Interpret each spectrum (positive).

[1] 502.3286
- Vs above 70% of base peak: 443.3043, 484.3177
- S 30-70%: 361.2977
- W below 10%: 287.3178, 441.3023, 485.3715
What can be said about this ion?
Ion formula probably C28H44N3O5+. Retention time: 6.9 min.
Peaks:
  361.2977 = C23H39NO2+•
  443.3043 = C27H41NO4+•
  484.3177 = C28H42N3O4+ loss of H2O

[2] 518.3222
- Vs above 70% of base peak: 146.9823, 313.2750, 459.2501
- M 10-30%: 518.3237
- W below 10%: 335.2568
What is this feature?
A weak lead: LPC 16:0, C24H50NO7P, [M+Na]+. Retention time: 7.2 min.
Peaks:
  146.9823 = C2H5NaO4P+
  313.2750 = C19H37O3+
  459.2501 = C21H41NaO7P+ loss of C3H9N
  518.3237 = precursor

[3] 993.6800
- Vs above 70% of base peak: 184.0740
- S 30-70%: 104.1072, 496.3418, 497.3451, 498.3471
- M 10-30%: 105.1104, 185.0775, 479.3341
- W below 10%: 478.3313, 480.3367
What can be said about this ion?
Ion formula probably C48H101N2O14P2+. The selected precursor is its M+2 isotope peak. Retention time: 7.6 min.

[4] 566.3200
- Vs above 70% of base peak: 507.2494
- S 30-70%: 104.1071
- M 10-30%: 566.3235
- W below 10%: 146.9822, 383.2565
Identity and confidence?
Likely the lipid LPC 20:4 (C28H50NO7P, [M+Na]+). Retention time: 6.7 min.
Peaks:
  104.1071 = C5H14NO+
  146.9822 = C2H5NaO4P+
  507.2494 = C25H41NaO7P+ loss of C3H9N
  566.3235 = precursor

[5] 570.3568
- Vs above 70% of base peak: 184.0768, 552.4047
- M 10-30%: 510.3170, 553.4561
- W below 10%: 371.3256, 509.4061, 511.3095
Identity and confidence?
The ion is C30H53NO7P+. This scan alone may not settle the call. Much of the strong signal is not assigned to this ion. Retention time: 7.1 min.

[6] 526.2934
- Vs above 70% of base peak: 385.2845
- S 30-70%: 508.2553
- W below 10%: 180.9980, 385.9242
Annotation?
Ion formula probably C27H45NO7P+. This scan alone may not settle the call. Retention time: 6.7 min.

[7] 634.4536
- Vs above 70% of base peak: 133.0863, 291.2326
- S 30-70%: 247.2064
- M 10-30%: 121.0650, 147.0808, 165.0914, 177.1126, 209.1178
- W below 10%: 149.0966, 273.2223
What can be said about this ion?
[M+NH4]+ of C33H60O10; best candidate, uncertain: Nonoxynol-9, CCCCCCCCCc1ccc(OCCOCCOCCOCCOCCOCCOCCOCCOCCO)cc1. Likely class: Phenol ethers. Retention time: 6.6 min.
Peaks:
  121.0650 = C8H9O+
  133.0863 = C6H13O3+
  147.0808 = C10H11O+
  149.0966 = C10H13O+
  165.0914 = C10H13O2+
  177.1126 = C8H17O4+
  209.1178 = C12H17O3+
  247.2064 = C17H27O+
  273.2223 = C19H29O+
  291.2326 = C19H31O2+
Ranked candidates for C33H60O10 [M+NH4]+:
  Nonoxynol-9, CCCCCCCCCc1ccc(OCCOCCOCCOCCOCCOCCOCCOCCOCCO)cc1 (0.52)
  CCC(C)CCC(CC)c1ccc(OCCOCCOCCOCCOCCOCCOCCOCCOCCO)cc1 (0.07)
  CCC(C)CC(C)(CC)c1ccc(OCCOCCOCCOCCOCCOCCOCCOCCOCCO)cc1 (0.06)
  CCCCCCC(C)(C)c1ccc(OCCOCCOCCOCCOCCOCCOCCOCCOCCO)cc1 (0.05)
  none of these (0.30)

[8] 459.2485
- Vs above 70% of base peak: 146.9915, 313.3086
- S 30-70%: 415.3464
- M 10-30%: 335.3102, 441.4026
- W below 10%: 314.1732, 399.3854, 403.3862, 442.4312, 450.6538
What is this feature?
Ion formula probably C21H41NaO7P+. This scan alone may not settle the call. Retention time: 7.6 min.

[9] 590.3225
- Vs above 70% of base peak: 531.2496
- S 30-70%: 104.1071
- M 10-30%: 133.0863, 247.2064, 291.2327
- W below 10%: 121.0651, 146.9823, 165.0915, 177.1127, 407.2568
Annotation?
A weak lead: LPC 22:6, C30H50NO7P, [M+Na]+. Retention time: 6.6 min.
Peaks:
  104.1071 = C5H14NO+
  121.0651 = C8H9O+
  146.9823 = C2H5NaO4P+
  165.0915 = C10H13O2+
  247.2064 = C17H27O+
  291.2327 = C19H31O2+
  531.2496 = C27H41NaO7P+ loss of C3H9N

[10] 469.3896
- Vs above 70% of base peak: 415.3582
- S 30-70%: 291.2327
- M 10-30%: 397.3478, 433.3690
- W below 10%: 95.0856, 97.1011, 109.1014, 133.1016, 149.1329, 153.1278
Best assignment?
C28H53O5+; most likely C28H52O5 as [M+H]+. No structure assigned. Retention time: 7.4 min.
Peaks:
  95.0856 = C7H11+
  97.1011 = C7H13+
  109.1014 = C8H13+
  133.1016 = C10H13+
  149.1329 = C11H17+
  153.1278 = C10H17O+
  397.3478 = C28H45O+ loss of H8O4
  415.3582 = C28H47O2+ loss of 3 H2O
  433.3690 = C28H49O3+ loss of 2 H2O

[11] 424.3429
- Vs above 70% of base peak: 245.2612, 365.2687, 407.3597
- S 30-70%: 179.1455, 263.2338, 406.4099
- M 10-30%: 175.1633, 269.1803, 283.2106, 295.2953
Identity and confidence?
Ion formula probably C25H46NO4+. This scan alone may not settle the call. Retention time: 6.6 min.

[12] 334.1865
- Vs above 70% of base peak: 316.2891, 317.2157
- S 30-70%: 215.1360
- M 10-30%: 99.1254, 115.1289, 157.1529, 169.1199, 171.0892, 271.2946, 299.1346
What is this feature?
The ion is C15H28NO7+. This scan alone may not settle the call. Retention time: 7.5 min.

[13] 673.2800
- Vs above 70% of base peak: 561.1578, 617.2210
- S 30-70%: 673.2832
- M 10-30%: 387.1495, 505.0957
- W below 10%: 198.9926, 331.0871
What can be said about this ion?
Candidate ion formulas, none certain: C26H51NaO16P+ (100% of fragment height). Retention time: 7.0 min.

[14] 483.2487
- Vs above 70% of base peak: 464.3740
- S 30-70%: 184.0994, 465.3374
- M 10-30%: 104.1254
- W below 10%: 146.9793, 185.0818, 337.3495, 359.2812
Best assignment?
Ion formula probably C23H41NaO7P+. This ion alone may not settle the call. Much of the strong signal is not assigned to this ion. Retention time: 6.9 min.

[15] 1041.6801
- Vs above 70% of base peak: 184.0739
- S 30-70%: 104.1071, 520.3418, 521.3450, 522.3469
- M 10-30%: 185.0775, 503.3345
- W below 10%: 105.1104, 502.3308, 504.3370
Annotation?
Ion formula probably C52H101N2O14P2+. The selected precursor is its M+2 isotope peak. Retention time: 6.9 min.

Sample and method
Source: Homo sapiens
Instrument: LTQ Velos ETD
Run details: method: LC-MS/MS lipidomics, positive mode; material: blood plasma
Dataset: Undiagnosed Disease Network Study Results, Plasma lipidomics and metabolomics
